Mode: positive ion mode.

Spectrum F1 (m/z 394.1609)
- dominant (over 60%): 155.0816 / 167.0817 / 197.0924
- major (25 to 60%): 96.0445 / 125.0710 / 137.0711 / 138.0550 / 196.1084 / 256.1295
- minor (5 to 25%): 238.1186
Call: Ion formula probably C18H24N3O7+. Elutes at 3.4 min.
Assigned peaks: 96.0445 = C5H6NO+; 125.0710 = C6H9N2O+; 137.0711 = C7H9N2O+; 138.0550 = C7H8NO2+; 155.0816 = C7H11N2O2+; 167.0817 = C8H11N2O2+; 196.1084 = C9H14N3O2+; 197.0924 = C9H13N2O3+; 238.1186 = C11H16N3O3+; 256.1295 = C11H18N3O4+

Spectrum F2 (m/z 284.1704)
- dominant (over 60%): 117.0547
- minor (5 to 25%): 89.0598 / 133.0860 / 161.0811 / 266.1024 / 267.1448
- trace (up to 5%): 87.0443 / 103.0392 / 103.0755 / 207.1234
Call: [M+NH4]+ of C11H22O7; best candidate, uncertain: COC(=O)COCCOCCOCCOCCO. Likely class: Carboxylic acids and derivatives. Elutes at 3.5 min.
Assigned peaks: 89.0598 = C4H9O2+; 103.0755 = C5H11O2+; 117.0547 = C5H9O3+; 133.0860 = C6H13O3+; 267.1448 = C11H23O7+ (loss of NH3)
Possible structures for C11H22O7 [M+NH4]+ (probability): COC(=O)COCCOCCOCCOCCO: 0.69; something else: 0.31

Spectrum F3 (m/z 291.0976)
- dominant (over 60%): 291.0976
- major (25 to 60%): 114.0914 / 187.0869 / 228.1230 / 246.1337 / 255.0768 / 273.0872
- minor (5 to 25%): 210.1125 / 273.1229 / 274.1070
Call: Ion formula probably C14H15N2O5+. A better scan would help confirm this. Elutes at 3.3 min.

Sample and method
Source given for the study: environmental samples
Acquired on: Q Exactive
Sample: setting: coral reef; material: reef water dissolved organic matter
Dataset: Moorea2021 Diel PearlJam Recharge
